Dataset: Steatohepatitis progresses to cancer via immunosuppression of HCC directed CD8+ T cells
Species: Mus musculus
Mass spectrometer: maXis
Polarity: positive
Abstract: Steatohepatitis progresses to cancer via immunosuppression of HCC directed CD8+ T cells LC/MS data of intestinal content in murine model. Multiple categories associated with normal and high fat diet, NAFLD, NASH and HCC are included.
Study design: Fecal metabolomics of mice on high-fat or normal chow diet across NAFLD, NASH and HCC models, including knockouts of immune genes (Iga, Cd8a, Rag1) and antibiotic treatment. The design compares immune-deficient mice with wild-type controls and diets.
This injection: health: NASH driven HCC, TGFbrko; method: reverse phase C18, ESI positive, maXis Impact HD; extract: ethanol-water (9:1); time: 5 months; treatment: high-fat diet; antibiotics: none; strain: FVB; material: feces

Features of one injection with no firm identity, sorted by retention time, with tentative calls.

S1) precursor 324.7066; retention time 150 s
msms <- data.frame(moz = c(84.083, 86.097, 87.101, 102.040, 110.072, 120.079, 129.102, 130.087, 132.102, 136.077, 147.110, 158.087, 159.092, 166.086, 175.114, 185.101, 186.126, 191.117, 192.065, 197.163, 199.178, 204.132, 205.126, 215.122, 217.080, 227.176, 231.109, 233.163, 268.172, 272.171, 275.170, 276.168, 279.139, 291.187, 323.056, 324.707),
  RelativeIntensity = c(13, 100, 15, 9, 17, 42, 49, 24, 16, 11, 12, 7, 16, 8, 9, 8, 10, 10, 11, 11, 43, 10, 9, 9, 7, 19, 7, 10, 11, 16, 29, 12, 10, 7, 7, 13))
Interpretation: Fragments with one fitting formula: 86.097 C5H12N+.

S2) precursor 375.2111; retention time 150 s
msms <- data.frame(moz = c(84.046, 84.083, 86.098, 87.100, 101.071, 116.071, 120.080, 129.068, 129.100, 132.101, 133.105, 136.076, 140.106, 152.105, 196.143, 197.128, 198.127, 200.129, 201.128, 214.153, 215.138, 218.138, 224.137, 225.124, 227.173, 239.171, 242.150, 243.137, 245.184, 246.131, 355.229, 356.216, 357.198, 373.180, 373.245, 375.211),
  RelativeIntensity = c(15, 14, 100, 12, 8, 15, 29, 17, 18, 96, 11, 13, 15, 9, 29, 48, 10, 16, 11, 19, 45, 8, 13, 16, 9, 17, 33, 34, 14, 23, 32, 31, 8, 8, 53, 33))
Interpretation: Fragments with one fitting formula: 136.076 C8H10NO+, 120.080 C8H10N+, 116.071 C5H10NO2+, 101.071 C4H9N2O+.

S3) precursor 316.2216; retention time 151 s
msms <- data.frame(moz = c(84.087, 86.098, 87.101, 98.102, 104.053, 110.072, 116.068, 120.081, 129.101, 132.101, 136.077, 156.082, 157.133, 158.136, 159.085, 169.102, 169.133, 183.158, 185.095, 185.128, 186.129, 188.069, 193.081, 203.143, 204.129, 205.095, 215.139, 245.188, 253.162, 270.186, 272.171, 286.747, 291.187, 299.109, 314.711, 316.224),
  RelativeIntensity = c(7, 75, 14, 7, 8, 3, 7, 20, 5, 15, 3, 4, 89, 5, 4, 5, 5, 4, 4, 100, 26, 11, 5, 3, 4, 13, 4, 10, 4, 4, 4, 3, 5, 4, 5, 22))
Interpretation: Tentative composition C15H30N3O4+. A better scan would help confirm this.

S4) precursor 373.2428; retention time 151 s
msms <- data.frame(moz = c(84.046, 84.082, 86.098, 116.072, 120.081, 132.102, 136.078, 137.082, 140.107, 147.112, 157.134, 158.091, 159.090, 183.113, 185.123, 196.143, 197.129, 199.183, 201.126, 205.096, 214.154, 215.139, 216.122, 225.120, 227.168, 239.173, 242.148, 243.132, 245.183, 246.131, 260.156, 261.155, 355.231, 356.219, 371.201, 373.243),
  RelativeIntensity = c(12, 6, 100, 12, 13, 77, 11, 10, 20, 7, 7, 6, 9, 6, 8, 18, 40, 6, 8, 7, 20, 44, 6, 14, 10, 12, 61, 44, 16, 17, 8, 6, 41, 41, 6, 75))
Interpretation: The ion is C17H33N4O5+. A better scan would help confirm this.

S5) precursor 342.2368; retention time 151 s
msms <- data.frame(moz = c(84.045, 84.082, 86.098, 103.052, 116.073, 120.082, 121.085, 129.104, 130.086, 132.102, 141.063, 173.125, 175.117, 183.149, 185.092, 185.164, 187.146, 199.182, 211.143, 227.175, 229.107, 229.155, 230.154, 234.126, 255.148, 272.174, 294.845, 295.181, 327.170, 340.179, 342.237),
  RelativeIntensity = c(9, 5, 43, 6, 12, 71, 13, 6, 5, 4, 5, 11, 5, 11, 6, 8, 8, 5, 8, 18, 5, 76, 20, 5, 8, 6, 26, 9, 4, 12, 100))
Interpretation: Fragments with one fitting formula: 132.102 C6H14NO2+, 120.082 C8H10N+, 84.045 C4H6NO+.

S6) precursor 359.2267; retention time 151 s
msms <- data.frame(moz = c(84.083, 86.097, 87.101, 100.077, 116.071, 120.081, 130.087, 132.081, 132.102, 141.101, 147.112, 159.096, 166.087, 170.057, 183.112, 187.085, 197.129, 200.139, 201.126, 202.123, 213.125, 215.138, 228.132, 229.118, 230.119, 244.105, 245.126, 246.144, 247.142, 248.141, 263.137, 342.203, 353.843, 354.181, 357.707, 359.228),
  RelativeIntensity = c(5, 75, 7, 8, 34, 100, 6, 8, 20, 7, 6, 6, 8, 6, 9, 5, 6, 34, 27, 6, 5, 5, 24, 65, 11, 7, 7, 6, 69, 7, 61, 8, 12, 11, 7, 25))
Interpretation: Tentatively Asn-Leu-Ile, CCC(C)C(NC(=O)C(CC(C)C)NC(=O)C(N)CC(N)=O)C(=O)O or a related isomer (C16H30N4O5, [M+H]+). Class: Polypeptides. (p = 0.50).
Peak formulas, by exact mass: 86.097 = C5H12N+; 100.077 = C5H10NO+; 116.071 = C5H10NO2+; 120.081 = C8H10N+; 130.087 = C6H12NO2+; 132.081 = C9H10N+; 132.102 = C6H14NO2+; 147.112 = C6H15N2O2+; 166.087 = C9H12NO2+; 197.129 = C10H17N2O2+; 200.139 = C9H18N3O2+; 202.123 = C13H16NO+; 213.125 = C10H17N2O3+; 229.118 = C10H17N2O4+; 245.126 = C9H17N4O4+; 263.137 = C9H19N4O5+ loss of C7H12; 342.203 = C16H28N3O5+ loss of NH3; 359.228 = precursor

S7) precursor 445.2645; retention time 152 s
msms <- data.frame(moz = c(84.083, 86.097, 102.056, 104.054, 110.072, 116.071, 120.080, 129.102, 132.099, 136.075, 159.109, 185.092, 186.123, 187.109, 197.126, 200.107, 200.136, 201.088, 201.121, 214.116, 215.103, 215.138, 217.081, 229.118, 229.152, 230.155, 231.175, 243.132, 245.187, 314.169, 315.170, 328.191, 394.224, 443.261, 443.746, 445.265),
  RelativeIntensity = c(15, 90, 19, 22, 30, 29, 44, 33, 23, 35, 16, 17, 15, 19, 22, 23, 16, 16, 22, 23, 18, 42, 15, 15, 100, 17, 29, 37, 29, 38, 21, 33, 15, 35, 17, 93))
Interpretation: Tentative composition C20H37N4O7+. A better scan would help confirm this.

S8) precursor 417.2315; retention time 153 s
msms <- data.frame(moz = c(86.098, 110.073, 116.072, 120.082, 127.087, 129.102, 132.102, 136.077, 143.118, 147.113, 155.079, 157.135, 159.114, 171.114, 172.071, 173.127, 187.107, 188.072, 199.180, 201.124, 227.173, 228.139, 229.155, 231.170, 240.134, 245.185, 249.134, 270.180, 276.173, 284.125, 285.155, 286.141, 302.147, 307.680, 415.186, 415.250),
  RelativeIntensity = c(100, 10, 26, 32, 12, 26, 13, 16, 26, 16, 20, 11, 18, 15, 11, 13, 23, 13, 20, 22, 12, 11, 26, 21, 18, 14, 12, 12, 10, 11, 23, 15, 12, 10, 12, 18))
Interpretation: Fragments with one fitting formula: 147.113 C6H15N2O2+, 143.118 C7H15N2O+, 127.087 C6H11N2O+.

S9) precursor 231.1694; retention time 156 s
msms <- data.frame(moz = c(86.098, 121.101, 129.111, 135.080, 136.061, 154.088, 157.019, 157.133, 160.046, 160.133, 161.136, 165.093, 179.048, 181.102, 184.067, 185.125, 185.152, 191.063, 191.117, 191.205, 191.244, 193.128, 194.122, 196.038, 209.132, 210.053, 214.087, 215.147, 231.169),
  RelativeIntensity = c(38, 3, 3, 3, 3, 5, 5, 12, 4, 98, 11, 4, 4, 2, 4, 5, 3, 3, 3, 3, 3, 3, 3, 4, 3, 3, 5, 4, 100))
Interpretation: C11H23N2O3+; most likely C11H22N2O3 as [M+H]+. No structure assigned. A better scan would help confirm this. (p = 0.82).
Peak formulas, by exact mass: 157.133 = C8H17N2O+ loss of C3H6O2; 160.133 = C8H18NO2+ loss of C3H5NO; 231.169 = precursor

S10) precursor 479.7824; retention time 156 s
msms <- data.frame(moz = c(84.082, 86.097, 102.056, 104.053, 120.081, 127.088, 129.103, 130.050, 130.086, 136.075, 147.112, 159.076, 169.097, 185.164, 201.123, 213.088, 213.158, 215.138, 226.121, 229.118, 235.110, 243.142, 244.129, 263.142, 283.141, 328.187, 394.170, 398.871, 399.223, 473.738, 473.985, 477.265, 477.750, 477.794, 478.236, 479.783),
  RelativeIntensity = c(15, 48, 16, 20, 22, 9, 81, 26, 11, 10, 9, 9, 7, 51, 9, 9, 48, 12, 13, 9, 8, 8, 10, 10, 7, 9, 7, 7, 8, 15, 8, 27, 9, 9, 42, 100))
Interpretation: Fragments with one fitting formula: 159.076 C6H11N2O3+, 130.050 C5H8NO3+, 129.103 C6H13N2O+, 120.081 C8H10N+, 102.056 C4H8NO2+.

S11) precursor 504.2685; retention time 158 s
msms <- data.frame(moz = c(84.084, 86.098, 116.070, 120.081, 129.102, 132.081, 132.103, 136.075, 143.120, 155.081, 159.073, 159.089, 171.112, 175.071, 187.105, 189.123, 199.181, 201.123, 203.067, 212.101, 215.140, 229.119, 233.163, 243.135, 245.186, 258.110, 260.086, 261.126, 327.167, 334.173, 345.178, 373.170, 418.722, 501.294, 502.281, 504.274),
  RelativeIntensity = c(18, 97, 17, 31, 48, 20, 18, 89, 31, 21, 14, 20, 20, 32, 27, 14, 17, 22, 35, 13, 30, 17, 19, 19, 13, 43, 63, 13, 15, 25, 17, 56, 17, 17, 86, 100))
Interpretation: Fragments with one fitting formula: 132.103 C6H14NO2+, 132.081 C9H10N+, 120.081 C8H10N+, 116.070 C5H10NO2+.

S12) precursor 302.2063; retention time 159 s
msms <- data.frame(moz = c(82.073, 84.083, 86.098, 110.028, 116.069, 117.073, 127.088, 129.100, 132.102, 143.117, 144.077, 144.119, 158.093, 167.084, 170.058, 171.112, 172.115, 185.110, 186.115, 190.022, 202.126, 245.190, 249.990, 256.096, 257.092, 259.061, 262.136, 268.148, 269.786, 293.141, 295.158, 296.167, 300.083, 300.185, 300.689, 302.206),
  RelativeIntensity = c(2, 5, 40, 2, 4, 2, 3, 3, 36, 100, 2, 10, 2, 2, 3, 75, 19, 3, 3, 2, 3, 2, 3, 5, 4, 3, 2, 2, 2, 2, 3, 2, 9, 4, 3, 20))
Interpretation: Tentative composition C14H28N3O4+. A better scan would help confirm this.

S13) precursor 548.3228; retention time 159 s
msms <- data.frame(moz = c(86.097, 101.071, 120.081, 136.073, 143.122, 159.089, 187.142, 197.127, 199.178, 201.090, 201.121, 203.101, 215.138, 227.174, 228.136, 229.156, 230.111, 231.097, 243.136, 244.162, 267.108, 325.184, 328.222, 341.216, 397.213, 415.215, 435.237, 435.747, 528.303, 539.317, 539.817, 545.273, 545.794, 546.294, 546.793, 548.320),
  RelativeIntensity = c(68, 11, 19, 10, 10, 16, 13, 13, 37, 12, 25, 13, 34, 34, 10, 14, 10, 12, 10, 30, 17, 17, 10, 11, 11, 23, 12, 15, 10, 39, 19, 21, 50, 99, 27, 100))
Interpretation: Fragments with one fitting formula: 120.081 C8H10N+, 101.071 C4H9N2O+, 86.097 C5H12N+.

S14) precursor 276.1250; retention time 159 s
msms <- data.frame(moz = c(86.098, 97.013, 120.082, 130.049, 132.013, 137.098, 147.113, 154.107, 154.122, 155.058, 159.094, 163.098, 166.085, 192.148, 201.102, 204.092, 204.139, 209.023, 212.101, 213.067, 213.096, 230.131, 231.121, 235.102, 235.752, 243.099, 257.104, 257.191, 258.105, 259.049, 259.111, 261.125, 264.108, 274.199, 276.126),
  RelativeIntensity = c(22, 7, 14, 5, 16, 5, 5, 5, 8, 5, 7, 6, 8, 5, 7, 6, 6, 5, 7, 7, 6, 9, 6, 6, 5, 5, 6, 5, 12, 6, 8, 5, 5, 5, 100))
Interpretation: Tentative composition C12H22NO4S+. A better scan would help confirm this.

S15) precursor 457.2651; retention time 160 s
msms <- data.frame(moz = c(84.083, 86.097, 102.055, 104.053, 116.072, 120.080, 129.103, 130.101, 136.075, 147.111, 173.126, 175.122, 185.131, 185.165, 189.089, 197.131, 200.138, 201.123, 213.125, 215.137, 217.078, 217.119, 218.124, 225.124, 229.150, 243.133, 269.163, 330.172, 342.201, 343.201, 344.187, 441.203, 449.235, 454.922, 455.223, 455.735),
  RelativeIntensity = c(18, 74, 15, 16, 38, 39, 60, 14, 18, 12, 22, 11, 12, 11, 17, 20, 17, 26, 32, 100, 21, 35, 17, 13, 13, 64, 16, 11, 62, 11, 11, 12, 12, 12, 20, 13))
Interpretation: Fragments with one fitting formula: 129.103 C6H13N2O+, 102.055 C4H8NO2+.

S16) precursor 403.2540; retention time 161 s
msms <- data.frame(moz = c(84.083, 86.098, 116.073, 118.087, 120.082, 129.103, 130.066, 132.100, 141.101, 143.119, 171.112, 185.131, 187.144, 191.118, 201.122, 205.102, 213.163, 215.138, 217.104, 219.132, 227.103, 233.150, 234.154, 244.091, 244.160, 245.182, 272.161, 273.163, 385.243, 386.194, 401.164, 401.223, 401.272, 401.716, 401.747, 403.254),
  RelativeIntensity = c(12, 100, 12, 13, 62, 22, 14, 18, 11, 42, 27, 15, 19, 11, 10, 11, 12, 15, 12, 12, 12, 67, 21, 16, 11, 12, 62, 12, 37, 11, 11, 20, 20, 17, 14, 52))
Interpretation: Tentative composition C18H35N4O6+. A better scan would help confirm this.
